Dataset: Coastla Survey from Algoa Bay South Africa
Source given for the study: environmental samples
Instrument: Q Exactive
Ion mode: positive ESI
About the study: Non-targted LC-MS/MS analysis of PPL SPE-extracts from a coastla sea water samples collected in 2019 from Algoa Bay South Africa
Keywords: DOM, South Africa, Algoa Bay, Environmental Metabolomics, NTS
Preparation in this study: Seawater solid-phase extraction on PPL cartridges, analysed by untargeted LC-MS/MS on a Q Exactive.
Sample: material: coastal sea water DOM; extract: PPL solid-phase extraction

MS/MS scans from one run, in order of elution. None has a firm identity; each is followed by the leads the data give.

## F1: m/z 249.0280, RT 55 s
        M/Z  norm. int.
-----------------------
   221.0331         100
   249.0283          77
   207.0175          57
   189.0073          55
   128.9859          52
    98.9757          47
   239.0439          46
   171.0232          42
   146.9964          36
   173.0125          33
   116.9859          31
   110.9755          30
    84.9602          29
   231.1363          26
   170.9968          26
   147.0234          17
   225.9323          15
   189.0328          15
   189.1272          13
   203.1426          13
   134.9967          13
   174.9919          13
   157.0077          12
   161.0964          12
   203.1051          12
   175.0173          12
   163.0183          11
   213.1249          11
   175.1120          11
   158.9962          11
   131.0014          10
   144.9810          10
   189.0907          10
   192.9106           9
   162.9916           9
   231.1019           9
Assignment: Reads as calcium adduct ion (CaC7H13O7+). Estimated probability 0.73.

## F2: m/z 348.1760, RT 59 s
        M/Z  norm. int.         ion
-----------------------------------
   348.1778         100 precursor
   194.0811          20
   331.1504          13 C14H23N2O7+
   235.1076          13 C12H15N2O3+
   110.0605          13   C6H8NO+
   134.0604          12   C8H8NO+
   135.0443          12   C8H7O2+
   313.1394          11 C14H21N2O6+
   128.0707          10 C6H10NO2+
   330.1661          10 C14H24N3O6+
   212.0916           9 C10H14NO4+
   152.0707           9 C8H10NO2+
   193.0977           8
   253.1193           8 C12H17N2O4+
   176.0712           7 C10H10NO2+
   236.0928           7 C12H14NO4+
   139.0872           7 C7H11N2O+
    82.0658           7    C5H8N+
   195.0661           6
   125.0714           6  C6H9N2O+
   290.1245           6 C12H20NO7+
   138.0556           6  C7H8NO2+
    98.0608           6   C5H8NO+
   271.1314           5
    83.0611           5   C4H7N2+
   136.0396           5  C7H6NO2+
    84.0452           5   C4H6NO+
   180.0660           5 C9H10NO3+
   124.0757           4  C7H10NO+
   126.0550           4  C6H8NO2+
   100.0759           4  C5H10NO+
   169.0977           4 C8H13N2O2+
   151.0868           4 C8H11N2O+
   211.1084           4 C10H15N2O3+
   136.0628           4
   295.1306           4 C14H19N2O5+
Assignment: Best ion formula, uncertain: C14H26N3O7+. Estimated probability 0.88.

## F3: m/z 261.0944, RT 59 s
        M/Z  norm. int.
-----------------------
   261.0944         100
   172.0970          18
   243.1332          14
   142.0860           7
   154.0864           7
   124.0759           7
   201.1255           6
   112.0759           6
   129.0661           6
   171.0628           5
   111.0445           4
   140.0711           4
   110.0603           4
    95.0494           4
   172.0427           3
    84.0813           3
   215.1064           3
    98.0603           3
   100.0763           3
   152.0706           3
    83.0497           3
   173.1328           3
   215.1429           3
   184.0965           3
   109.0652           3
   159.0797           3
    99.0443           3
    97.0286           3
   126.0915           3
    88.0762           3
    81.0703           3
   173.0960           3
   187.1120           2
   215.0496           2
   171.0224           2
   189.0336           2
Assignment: Fragments with one fitting formula: 173.1328 C13H17+, 154.0864 C8H12NO2+, 152.0706 C8H10NO2+, 140.0711 C7H10NO2+, 129.0661 C5H9N2O2+, 126.0915 C7H12NO+, 124.0759 C7H10NO+, 112.0759 C6H10NO+, 111.0445 C6H7O2+, 110.0603 C6H8NO+, 109.0652 C7H9O+, 99.0443 C5H7O2+, 98.0603 C5H8NO+, 97.0286 C5H5O2+, 95.0494 C6H7O+, 88.0762 C4H10NO+, 84.0813 C5H10N+, 83.0497 C5H7O+, 81.0703 C6H9+. Possible markers: 84.0813 (lysine or pipecolate immonium).

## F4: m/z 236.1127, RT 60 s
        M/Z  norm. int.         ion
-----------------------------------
   126.0551         100  C6H8NO2+
   138.0549          47  C7H8NO2+
    84.0449          43   C4H6NO+
   144.0654          33 C6H10NO3+
   204.0868          20 C8H14NO5+
   186.0760          19 C8H12NO4+
    98.0604          15   C5H8NO+
   168.0654          11 C8H10NO3+
    96.0447           9   C5H6NO+
   218.1023           9 C9H16NO5+
    99.0445           9   C5H7O2+
   158.0810           8 C7H12NO3+
   204.1229           7
   116.0709           7 C5H10NO2+
   178.0890           6
    97.0289           6   C5H5O2+
   133.0497           6   C5H9O4+
   146.0602           6   C9H8NO+
   176.0929           5 C7H14NO4+
   102.0917           5  C5H12NO+
   127.0390           5   C6H7O3+
   200.0920           5 C9H14NO4+
   140.0705           4 C7H10NO2+
   141.0544           4   C7H9O3+
   111.0443           4
   186.1118           3
    84.9601           3
   109.0287           3
   108.0449           3
   118.0502           3
   212.9445           3
   150.0552           3
   144.1019           2
   113.0600           2
   128.0710           2
   112.0761           2
Assignment: Likely Methyl 2-acetamido-2-deoxy-glucopyranoside, COC1OC(CO)C(O)C(O)C1NC(C)=O or a close isomer (C9H17NO6, [M+H]+). Class: Organooxygen compounds. Estimated probability 0.80.
Ranked candidates for C9H17NO6 [M+H]+: 0.28 Methyl 2-acetamido-2-deoxy-glucopyranoside, COC1OC(CO)C(O)C(O)C1NC(C)=O; 0.04 COC1OC(CO)C(O)C(NC(C)=O)C1O; 0.03 COC1OC(C(O)CO)C(O)C1NC(C)=O; 0.65 not listed

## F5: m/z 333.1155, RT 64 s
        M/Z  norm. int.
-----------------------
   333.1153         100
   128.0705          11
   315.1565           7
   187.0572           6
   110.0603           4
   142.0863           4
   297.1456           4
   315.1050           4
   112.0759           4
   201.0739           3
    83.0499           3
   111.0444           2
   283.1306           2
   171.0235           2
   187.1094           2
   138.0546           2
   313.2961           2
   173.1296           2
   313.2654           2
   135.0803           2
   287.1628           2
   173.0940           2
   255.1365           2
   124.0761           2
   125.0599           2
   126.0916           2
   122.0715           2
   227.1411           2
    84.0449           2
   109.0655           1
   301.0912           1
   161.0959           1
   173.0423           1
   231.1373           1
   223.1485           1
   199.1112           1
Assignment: Losses from the precursor: H2O to 315.1050, CH4O to 301.0912, C5H8O4 to 201.0739, C6H10O4 to 187.0572. Fragments with one fitting formula: 142.0863 C7H12NO2+, 128.0705 C6H10NO2+, 126.0916 C7H12NO+, 125.0599 C7H9O2+, 124.0761 C7H10NO+, 122.0715 C6H8N3+, 112.0759 C6H10NO+, 111.0444 C6H7O2+, 110.0603 C6H8NO+, 109.0655 C7H9O+, 84.0449 C4H6NO+, 83.0499 C5H7O+.

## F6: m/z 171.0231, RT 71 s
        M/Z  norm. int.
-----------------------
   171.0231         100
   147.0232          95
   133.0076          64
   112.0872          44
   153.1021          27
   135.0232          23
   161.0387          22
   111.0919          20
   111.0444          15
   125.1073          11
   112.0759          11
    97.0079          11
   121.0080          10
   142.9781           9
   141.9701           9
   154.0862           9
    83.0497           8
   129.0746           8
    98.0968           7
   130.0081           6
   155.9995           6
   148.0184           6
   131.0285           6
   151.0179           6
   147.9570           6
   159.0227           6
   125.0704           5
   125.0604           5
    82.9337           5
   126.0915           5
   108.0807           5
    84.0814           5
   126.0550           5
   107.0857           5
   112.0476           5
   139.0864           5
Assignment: Fragments with one fitting formula: 111.0444 C6H7O2+, 83.0497 C5H7O+.

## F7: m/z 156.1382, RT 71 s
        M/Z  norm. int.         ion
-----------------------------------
    98.0969         100   C6H12N+
   156.1382          94 precursor
   114.0552          34
    84.0813          12   C5H10N+
    97.0288           9
    96.0449           8
    83.0497           7    C5H7O+
    96.0530           7
    84.0562           6
    97.0653           5    C6H9O+
   138.1277           5   C9H16N+
    86.0606           4   C4H8NO+
    96.0813           4   C6H10N+
   138.0549           4
    95.0497           4
   110.0605           4
    84.0450           3
   132.9582           3
   124.0755           3
   138.0913           2
    98.0722           2
   111.0442           2
Assignment: Likely formula C9H17NO ([M+H]+, ion C9H18NO+). Estimated probability 0.81.

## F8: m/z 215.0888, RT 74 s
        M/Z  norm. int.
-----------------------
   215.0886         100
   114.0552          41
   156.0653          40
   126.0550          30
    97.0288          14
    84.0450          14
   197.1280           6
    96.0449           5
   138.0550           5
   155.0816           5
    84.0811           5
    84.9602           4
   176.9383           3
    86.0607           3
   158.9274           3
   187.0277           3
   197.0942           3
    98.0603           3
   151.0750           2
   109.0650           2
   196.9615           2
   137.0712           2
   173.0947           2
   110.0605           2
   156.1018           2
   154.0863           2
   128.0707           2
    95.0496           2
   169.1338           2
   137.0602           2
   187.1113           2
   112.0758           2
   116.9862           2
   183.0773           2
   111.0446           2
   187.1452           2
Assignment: Fragments with one fitting formula: 155.0816 C7H11N2O2+, 138.0550 C7H8NO2+, 137.0712 C7H9N2O+, 98.0603 C5H8NO+, 84.0811 C5H10N+.

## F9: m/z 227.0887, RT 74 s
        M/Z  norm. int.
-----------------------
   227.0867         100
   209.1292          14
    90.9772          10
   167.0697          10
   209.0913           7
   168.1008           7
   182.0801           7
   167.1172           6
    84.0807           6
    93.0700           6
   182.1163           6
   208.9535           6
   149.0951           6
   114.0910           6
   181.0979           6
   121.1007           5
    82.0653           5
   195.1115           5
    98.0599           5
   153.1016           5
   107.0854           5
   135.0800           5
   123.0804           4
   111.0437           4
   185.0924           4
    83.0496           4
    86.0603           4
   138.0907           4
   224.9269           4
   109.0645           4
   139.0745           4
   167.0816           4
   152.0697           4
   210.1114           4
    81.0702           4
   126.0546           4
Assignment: Fragments with one fitting formula: 167.0816 C8H11N2O2+, 86.0603 C4H8NO+, 84.0807 C5H10N+, 83.0496 C5H7O+, 82.0653 C5H8N+, 81.0702 C6H9+. Possible markers: 84.0807 (lysine or pipecolate immonium).

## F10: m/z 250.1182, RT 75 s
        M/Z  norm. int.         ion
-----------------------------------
   250.1199         100 precursor
   232.1077          61 C12H14N3O2+
   226.9226          10
   232.0830           5
   224.9271           5
   138.0551           4  C7H8NO2+
   227.0345           3
   140.0704           3 C7H10NO2+
   126.0552           3  C6H8NO2+
   111.0444           2
   101.0601           2
   104.1075           2
   218.1025           2
   233.0928           2
   186.1028           2
   208.9548           2
   200.0917           1
   214.0976           1
   128.0705           1
Assignment: Best ion formula, uncertain: C12H16N3O3+. Estimated probability 0.77.

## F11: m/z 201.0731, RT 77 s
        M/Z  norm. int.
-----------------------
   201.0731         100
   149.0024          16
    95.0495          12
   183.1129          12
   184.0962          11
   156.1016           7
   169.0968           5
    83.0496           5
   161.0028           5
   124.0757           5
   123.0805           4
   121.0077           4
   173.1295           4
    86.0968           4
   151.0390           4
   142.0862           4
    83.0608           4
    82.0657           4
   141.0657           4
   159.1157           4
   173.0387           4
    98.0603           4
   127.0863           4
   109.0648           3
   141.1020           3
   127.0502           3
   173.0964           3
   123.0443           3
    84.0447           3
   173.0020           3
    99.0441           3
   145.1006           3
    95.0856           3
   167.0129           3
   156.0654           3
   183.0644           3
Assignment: Fragments with one fitting formula: 141.0657 C6H9N2O2+, 127.0502 C5H7N2O2+, 124.0757 C7H10NO+, 98.0603 C5H8NO+, 84.0447 C4H6NO+. Possible markers: 84.0447 (glutamate or glutamine fragment).

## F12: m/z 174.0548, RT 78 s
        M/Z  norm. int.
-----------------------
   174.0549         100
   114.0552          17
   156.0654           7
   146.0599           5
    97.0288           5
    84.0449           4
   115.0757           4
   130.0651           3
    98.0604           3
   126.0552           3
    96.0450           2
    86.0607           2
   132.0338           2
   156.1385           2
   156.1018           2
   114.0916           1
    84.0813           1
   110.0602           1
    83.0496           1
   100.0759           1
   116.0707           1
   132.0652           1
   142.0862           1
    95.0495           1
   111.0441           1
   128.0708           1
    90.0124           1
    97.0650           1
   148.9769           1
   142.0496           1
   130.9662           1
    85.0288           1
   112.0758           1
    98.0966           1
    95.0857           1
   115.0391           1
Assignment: Likely formula C10H7NO2 ([M+H]+, ion C10H8NO2+).

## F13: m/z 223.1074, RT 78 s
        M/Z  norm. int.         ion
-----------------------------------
   223.1071         100 precursor
   205.0975          52 C11H13N2O2+
   177.1028          18 C10H13N2O+
   178.9712          16
   164.0703          14 C9H10NO2+
   205.1212           8
   163.1117           6
   135.0807           6
   107.0857           6    C8H11+
   177.1262           5
   121.1010           5
   179.1174           5 C10H15N2O+
   163.0745           5
   149.0954           4
   179.0807           4
   131.0852           4   C10H11+
   145.1004           4
   187.0861           4 C11H11N2O+
   159.1161           4
   161.1069           4
    85.0287           4   C4H5O2+
   206.0807           3 C11H12NO3+
   121.0646           3    C8H9O+
   151.0340           3
   119.0855           3    C9H11+
   135.1163           3   C10H15+
   123.0800           3
    95.0856           3    C7H11+
   178.0849           3
   136.0752           3  C8H10NO+
   105.0700           3     C8H9+
   139.0752           3  C8H11O2+
    95.0490           3    C6H7O+
    93.0702           3     C7H9+
   205.0591           3
   167.0696           3
Assignment: Likely formula C11H14N2O3 ([M+H]+, ion C11H15N2O3+). Estimated probability 0.79.

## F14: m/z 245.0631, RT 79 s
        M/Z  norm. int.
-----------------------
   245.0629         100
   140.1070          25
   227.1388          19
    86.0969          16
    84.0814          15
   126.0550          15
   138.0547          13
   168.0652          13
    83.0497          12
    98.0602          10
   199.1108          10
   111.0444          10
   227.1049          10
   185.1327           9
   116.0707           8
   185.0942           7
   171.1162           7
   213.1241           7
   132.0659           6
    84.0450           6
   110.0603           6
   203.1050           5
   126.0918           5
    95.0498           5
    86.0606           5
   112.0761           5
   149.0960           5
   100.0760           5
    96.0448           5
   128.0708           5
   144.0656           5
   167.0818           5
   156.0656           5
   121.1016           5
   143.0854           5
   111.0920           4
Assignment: Fragments with one fitting formula: 143.0854 C11H11+, 126.0550 C6H8NO2+, 110.0603 C6H8NO+, 98.0602 C5H8NO+, 96.0448 C5H6NO+, 95.0498 C6H7O+, 86.0606 C4H8NO+, 83.0497 C5H7O+.

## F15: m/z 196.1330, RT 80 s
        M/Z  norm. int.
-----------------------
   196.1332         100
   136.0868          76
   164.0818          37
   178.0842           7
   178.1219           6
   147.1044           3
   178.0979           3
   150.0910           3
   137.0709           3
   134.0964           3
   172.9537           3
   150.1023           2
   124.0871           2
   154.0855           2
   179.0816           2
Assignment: Ion formula C11H18NO2+; adduct and structure open. This scan alone may not settle the call.

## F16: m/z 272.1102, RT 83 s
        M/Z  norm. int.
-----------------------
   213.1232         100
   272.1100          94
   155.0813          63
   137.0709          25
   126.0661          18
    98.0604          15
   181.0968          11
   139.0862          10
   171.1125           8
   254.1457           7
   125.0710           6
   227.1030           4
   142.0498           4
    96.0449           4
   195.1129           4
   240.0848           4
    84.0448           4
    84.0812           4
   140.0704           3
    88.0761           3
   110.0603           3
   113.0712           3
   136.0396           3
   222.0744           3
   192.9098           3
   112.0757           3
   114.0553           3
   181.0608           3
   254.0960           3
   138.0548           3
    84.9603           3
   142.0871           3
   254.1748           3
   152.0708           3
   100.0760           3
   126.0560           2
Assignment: Best ion formula, uncertain: C10H19NNaO6+. This ion alone may not settle the call. Much of the strong signal is not assigned to this ion.
